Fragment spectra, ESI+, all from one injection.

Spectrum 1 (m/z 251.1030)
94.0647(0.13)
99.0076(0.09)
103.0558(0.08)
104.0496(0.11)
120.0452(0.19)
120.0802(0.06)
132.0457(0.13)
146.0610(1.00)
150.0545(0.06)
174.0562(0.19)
[M+H]+ of C12H14N2O4, probably 2-acetamido-4-(2-aminophenyl)-4-oxobutanoic acid, CC(=O)NC(CC(=O)c1ccccc1N)C(=O)O. tR 3.0 min.
Annotated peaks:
- 174.0562 C10H8NO2+ (loss of C2H7NO2)
- 146.0610 C9H8NO+
- 132.0457 C8H6NO+
- 120.0802 C8H10N+
- 120.0452 C7H6NO+ from *C(=O)c1ccccc1N
- 104.0496 C7H6N+
- 99.0076 C4H3O3+
- 94.0647 C6H8N+ from *c1ccccc1N
Structure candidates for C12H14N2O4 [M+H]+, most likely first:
- 2-acetamido-4-(2-aminophenyl)-4-oxobutanoic acid, CC(=O)NC(CC(=O)c1ccccc1N)C(=O)O (0.83)
- other (0.17)

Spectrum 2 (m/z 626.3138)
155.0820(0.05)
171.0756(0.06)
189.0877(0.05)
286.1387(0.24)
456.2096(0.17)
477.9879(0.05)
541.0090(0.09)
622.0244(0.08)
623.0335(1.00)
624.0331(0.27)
Tentative composition C27H44N7O10+. Some main peaks are unassigned, so the spectrum may be mixed. tR 2.6 min.

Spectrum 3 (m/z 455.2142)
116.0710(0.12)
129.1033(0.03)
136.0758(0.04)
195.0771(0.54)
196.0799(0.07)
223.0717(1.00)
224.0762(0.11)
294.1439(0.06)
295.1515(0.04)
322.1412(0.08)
Fragments with one fitting formula: 116.0710 C5H10NO2+. Candidate ion formulas, none certain: C20H31N4O8+ (score 0.13, explains 83%). tR 2.5 min.

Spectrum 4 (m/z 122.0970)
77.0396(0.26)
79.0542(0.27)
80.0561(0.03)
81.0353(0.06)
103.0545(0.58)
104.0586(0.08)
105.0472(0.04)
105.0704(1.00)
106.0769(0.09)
Precursor loses NH3 to 105.0704, C2H7N to 77.0396. Candidate ion formulas, none certain: C8H12N+ (score 0.51, explains 38%). Under C8H12N+: fragment formulas: 105.0704 C8H9+, 79.0542 C6H7+, 77.0396 C6H5+. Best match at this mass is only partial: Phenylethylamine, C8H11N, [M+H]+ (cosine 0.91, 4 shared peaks). tR 0.8 min.

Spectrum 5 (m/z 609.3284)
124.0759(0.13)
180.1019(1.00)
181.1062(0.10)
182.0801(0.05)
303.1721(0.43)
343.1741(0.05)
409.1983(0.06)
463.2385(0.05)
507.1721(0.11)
Ion C33H45N4O7+, likely [M+H]+ of C33H44N4O7; structure open. tR 4.5 min.
Annotated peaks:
- 463.2385 C31H31N2O2+
- 409.1983 C20H29N2O7+
- 303.1721 C17H23N2O3+
- 180.1019 C10H14NO2+
- 124.0759 C7H10NO+
Structure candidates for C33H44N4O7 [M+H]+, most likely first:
- CCC1=C(C)C(Cc2[nH]c(Cc3[nH]c(CC4NC(=O)C(C)=C4CCO)c(C)c3CCC(=O)O)c(CCC(=O)O)c2C)NC1=O (0.30)
- CC=C1C(=O)NC(Cc2[nH]c(Cc3[nH]c(=CC4NC(=O)C(C)C4CC)c(=CO)c3CCC(=O)O)c(CCC(=O)O)c2C)C1C (0.04)
- CCC1C(=O)NC(Cc2[nH]c(Cc3[nH]c(C=C4NC(=O)C(C)C4CC)c(C)c3CCC(=O)O)c(CCC(=O)O)c2C)C1=CO (0.04)
- other (0.62)

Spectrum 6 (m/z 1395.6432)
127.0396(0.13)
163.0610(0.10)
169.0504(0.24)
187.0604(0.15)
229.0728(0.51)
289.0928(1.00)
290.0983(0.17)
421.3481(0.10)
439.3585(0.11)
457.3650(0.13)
Tentative composition C70H95N10O16S2+. Another ion of the same compound would help confirm this. tR 4.6 min.
Annotated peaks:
- 187.0604 C8H11O5+
- 127.0396 C6H7O3+

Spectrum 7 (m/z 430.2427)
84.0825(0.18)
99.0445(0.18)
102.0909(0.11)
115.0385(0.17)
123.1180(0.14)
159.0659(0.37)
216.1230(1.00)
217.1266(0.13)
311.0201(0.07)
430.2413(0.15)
Tentative composition C21H36NO8+. A better scan would help confirm this. tR 3.5 min.
Annotated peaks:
- 430.2413 precursor
- 216.1230 C10H18NO4+
- 159.0659 C7H11O4+
- 123.1180 C9H15+
- 115.0385 C5H7O3+
- 102.0909 C5H12NO+
- 99.0445 C5H7O2+
Structure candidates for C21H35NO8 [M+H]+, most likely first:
- COC(=O)CCC(=O)OCCN1C(C)(C)CC(OC(=O)CCC(=O)OC)CC1(C)C (0.20)
- other (0.80)

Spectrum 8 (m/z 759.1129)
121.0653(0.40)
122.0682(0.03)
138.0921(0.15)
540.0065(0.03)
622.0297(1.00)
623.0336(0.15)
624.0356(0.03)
Fragments with one fitting formula: 138.0921 C8H12NO+, 121.0653 C8H9O+. tR 0.4 min.

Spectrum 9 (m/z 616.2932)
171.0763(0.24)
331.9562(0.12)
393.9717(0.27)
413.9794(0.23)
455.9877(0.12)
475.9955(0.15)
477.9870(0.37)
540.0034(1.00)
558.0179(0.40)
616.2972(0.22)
Tentative composition C25H42N7O11+. A better scan would help confirm this. Some main peaks are unassigned, so the spectrum may be mixed. tR 2.3 min.

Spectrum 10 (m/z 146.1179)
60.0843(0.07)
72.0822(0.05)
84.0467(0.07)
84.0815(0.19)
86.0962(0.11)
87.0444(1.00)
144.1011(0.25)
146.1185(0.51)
[M]+ of C7H16NO2; best candidate, uncertain: Acetylcholine, CC(=O)OCC[N+](C)(C)C. tR 0.2 min.
Annotated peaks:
- 146.1185 precursor
- 87.0444 C4H7O2+ (loss of C3H9N)
- 86.0962 C5H12N+ (loss of C2H4O2)
- 84.0815 C5H10N+ (loss of C2H6O2)
Structure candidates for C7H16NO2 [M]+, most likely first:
- Acetylcholine, CC(=O)OCC[N+](C)(C)C (0.57)
- Deoxycarnitine, C[N+](C)(C)CCCC(=O)O (0.09)
- other (0.34)

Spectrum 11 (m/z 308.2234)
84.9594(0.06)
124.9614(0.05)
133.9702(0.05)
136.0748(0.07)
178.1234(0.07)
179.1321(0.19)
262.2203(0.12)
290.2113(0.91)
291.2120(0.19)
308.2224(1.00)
Ion C18H30NO3+, likely [M+H]+ of C18H29NO3; structure open. A better scan would help confirm this. tR 4.3 min.
Annotated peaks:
- 308.2224 precursor
- 290.2113 C18H28NO2+ (loss of H2O)
- 178.1234 C11H16NO+

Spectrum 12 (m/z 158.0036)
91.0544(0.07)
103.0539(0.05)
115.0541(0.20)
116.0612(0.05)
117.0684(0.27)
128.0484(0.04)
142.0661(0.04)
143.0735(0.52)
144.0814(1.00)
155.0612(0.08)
Unknown. tR 1.4 min.

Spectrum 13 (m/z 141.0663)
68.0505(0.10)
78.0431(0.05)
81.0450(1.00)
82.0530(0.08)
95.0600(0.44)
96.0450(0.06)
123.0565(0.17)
[M+H]+ of C6H8N2O2, probably imidazole propionate, O=C(O)CCc1c[nH]cn1. tR 0.3 min.
Annotated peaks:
- 123.0565 C6H7N2O+ (loss of H2O)
- 96.0450 C5H6NO+ (loss of CH3NO)
- 95.0600 C5H7N2+ (loss of CH2O2)
- 81.0450 C4H5N2+ from *Cc1c[nH]cn1
- 68.0505 C4H6N+ (loss of C2H3NO2)
Structure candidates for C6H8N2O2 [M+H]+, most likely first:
- imidazole propionate, O=C(O)CCc1c[nH]cn1 (0.71)
- other (0.29)

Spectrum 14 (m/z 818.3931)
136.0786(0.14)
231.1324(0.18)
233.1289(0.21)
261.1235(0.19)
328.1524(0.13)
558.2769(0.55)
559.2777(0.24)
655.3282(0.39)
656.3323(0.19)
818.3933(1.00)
Tentative composition C38H56N7O13+. tR 2.7 min.
Annotated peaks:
- 818.3933 precursor
- 655.3282 C36H43N6O6+
- 261.1235 C14H17N2O3+
- 233.1289 C13H17N2O2+

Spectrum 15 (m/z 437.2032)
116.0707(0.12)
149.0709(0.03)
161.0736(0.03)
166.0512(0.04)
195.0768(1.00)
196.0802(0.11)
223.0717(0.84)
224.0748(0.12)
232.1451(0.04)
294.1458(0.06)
Tentative composition C20H29N4O7+. tR 2.7 min.
Annotated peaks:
- 294.1458 C14H20N3O4+
- 223.0717 C10H11N2O4+
- 195.0768 C9H11N2O3+
- 116.0707 C5H10NO2+

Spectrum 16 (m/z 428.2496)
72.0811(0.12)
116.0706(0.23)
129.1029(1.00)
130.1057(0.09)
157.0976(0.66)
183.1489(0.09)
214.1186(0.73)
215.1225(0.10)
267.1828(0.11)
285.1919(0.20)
[M+H]+ of C19H33N5O6; a weak lead is CC(C)C(NC(=O)CN)C(=O)NCC(=O)NC(C(=O)N1CCCC1C(=O)O)C(C)C or something close to it. tR 2.8 min.
Annotated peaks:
- 267.1828 C13H23N4O2+
- 214.1186 C9H16N3O3+
- 183.1489 C10H19N2O+
- 157.0976 C7H13N2O2+
- 129.1029 C6H13N2O+
- 116.0706 C5H10NO2+
- 72.0811 C4H10N+
Structure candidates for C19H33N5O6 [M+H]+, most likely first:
- CC(C)C(NC(=O)CN)C(=O)NCC(=O)NC(C(=O)N1CCCC1C(=O)O)C(C)C (0.60)
- other (0.40)

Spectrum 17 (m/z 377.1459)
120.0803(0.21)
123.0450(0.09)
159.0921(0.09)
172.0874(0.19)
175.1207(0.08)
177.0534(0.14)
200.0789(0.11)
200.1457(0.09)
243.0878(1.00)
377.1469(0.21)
[M+H]+ of C17H20N4O6; best candidate, uncertain: Riboflavin, Cc1cc2nc3c(=O)[nH]c(=O)nc-3n(CC(O)C(O)C(O)CO)c2cc1C. tR 3.0 min.
Annotated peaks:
- 377.1469 precursor
- 177.0534 C8H7N3O2+•
- 172.0874 C10H10N3+
- 159.0921 C10H11N2+
- 123.0450 C7H7O2+
- 120.0803 C8H10N+
Structure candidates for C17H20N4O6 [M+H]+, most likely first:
- Riboflavin, Cc1cc2nc3c(=O)[nH]c(=O)nc-3n(CC(O)C(O)C(O)CO)c2cc1C (0.64)
- Cc1ccc2c(nc3c(=O)[nH]c(=O)nc-3n2CC(O)C(O)C(O)CO)c1C (0.09)
- other (0.27)

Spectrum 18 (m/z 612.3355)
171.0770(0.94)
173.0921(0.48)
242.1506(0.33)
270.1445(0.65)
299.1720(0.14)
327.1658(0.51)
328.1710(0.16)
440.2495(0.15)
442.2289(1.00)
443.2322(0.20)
Tentative composition C27H46N7O9+. tR 3.1 min.
Annotated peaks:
- 442.2289 C14H32N7O9+
- 327.1658 C13H27O9+
- 270.1445 C10H18N6O3+•
- 242.1506 C11H20N3O3+
- 173.0921 C7H13N2O3+
- 171.0770 C7H11N2O3+

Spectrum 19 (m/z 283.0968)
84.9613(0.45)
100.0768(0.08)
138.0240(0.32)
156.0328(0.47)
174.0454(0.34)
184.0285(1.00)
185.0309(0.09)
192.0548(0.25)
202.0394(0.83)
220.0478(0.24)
Probably not a sample metabolite as such: calcium adduct ion, CaC11H19N2O4+. tR 0.6 min.

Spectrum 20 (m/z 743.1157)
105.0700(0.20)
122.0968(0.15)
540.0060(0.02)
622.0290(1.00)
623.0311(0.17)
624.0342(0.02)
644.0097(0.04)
Fragments with one fitting formula: 122.0968 C8H12N+, 105.0700 C8H9+. tR 0.8 min.

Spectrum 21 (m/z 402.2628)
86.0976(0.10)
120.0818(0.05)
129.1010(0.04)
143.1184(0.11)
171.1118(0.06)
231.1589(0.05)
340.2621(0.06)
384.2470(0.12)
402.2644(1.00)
Tentative composition C24H36NO4+. A better scan would help confirm this. tR 3.6 min.

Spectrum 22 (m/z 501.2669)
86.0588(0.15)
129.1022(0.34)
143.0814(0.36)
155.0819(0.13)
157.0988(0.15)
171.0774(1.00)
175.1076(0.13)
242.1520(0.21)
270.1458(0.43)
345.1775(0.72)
Ion C21H37N6O8+, likely [M+H]+ of C21H36N6O8; structure open. A better scan would help confirm this. tR 2.6 min.
Annotated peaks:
- 345.1775 C14H25N4O6+
- 270.1458 C12H20N3O4+
- 175.1076 C7H15N2O3+
- 171.0774 C7H11N2O3+
- 155.0819 C7H11N2O2+
- 143.0814 C6H11N2O2+
- 129.1022 C6H13N2O+
Structure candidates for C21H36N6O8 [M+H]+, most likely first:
- CC(C)C(NC(=O)CN)C(=O)NCC(=O)NC(C(=O)N1CC(O)CC1C(=O)NCC(=O)O)C(C)C (in silico) (0.12)
- other (0.88)

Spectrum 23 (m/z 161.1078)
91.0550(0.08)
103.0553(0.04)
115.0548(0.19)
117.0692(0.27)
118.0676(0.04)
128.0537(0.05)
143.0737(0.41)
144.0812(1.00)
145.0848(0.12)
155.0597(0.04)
[M+H]+ of C10H12N2, probably Tryptamine, NCCc1c[nH]c2ccccc12. tR 1.4 min.
Annotated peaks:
- 144.0812 C10H10N+ (loss of NH3)
- 143.0737 C10H9N+•
- 115.0548 C9H7+ (loss of CH6N2)
- 103.0553 C8H7+ (loss of C2H6N2)
- 91.0550 C7H7+ (loss of C3H6N2)
Structure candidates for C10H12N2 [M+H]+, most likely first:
- Tryptamine, NCCc1c[nH]c2ccccc12 (0.83)
- other (0.17)

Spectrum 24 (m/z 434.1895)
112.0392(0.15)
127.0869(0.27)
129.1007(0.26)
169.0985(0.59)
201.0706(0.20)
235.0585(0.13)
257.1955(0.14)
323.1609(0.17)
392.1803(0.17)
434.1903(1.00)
Ion C17H32N5O4S2+, likely [M+H]+ of C17H31N5O4S2; structure open. A better scan would help confirm this. tR 0.5 min.
Annotated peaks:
- 434.1903 precursor
- 392.1803 C15H30N5O3S2+ (loss of C2H2O)
- 169.0985 C8H13N2O2+
- 127.0869 C6H11N2O+
- 112.0392 C5H6NO2+

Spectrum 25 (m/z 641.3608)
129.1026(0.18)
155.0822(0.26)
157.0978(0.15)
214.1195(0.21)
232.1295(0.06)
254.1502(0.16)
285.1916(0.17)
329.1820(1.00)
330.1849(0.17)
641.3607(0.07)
[M+H]+ of C28H48N8O9; a weak lead is CC(C)C(NC(=O)CN)C(=O)NCC(=O)NC(C(=O)N1CCCC1C(=O)NCC(=O)NC(C(=O)NCC(=O)O)C(C)C)C(C)C or something close to it. tR 3.2 min.
Annotated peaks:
- 641.3607 precursor
- 285.1916 C11H23N7O2+•
- 254.1502 C12H20N3O3+
- 232.1295 C9H18N3O4+
- 214.1195 C9H16N3O3+
- 157.0978 C7H13N2O2+
- 155.0822 C7H11N2O2+
- 129.1026 C6H13N2O+
Structure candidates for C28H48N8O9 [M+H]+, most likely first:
- CC(C)C(NC(=O)CN)C(=O)NCC(=O)NC(C(=O)N1CCCC1C(=O)NCC(=O)NC(C(=O)NCC(=O)O)C(C)C)C(C)C (0.60)
- other (0.40)

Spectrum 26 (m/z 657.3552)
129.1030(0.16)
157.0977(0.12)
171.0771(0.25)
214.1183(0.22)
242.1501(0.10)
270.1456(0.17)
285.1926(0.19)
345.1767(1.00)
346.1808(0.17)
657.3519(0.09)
Tentative composition C28H49N8O10+. tR 3.0 min.
Annotated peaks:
- 657.3519 precursor
- 285.1926 C13H25N4O3+
- 270.1456 C12H20N3O4+
- 242.1501 C11H20N3O3+
- 214.1183 C7H14N6O2+•
- 171.0771 C7H11N2O3+
- 157.0977 C7H13N2O2+
- 129.1030 C6H13N2O+

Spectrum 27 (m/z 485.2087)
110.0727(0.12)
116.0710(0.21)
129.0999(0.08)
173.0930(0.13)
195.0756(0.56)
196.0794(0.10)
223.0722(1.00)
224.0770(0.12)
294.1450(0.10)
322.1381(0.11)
Fragments with one fitting formula: 173.0930 C7H13N2O3+, 116.0710 C5H10NO2+. tR 3.2 min.

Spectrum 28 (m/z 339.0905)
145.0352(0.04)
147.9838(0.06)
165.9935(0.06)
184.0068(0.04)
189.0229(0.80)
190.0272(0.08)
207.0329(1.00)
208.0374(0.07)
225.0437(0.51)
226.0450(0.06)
Reads as siloxane background ion. tR 4.0 min.

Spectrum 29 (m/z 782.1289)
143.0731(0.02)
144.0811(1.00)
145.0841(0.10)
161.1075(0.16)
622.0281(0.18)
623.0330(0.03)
Fragments with one fitting formula: 161.1075 C10H13N2+, 144.0811 C10H10N+. tR 1.5 min.

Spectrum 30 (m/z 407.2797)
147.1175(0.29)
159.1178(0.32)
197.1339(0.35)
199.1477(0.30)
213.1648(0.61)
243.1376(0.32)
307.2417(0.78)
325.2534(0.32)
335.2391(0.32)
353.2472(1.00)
[M+H]+ of C24H38O5, probably 3-alpha-7-beta-12-keto, CC(CCC(=O)O)C1CCC2C3C(O)CC4CC(O)CCC4(C)C3CC(=O)C12C. Class: Steroids and steroid derivatives. tR 4.5 min.
Annotated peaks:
- 335.2391 C24H31O+ (loss of H8O4)
- 325.2534 C23H33O+ (loss of CH6O4)
- 213.1648 C16H21+
- 197.1339 C15H17+
- 159.1178 C12H15+
- 147.1175 C11H15+
Structure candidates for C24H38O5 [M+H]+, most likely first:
- 3-alpha-7-beta-12-keto, CC(CCC(=O)O)C1CCC2C3C(O)CC4CC(O)CCC4(C)C3CC(=O)C12C (0.78)
- CC(CCC(=O)O)C1CC(=O)C2C3CCC4CC(O)CCC4(C)C3CC(O)C12C (0.03)
- other (0.19)

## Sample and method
Organism or sample type: Acinonyx jubatus
Mass spectrometer: maXis
Study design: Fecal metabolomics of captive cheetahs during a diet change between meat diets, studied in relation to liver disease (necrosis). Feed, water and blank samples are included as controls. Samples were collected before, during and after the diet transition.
Health: unhealthy
Material: feces
Method: C18 positive ESI maXis
Time: Day 9
Project: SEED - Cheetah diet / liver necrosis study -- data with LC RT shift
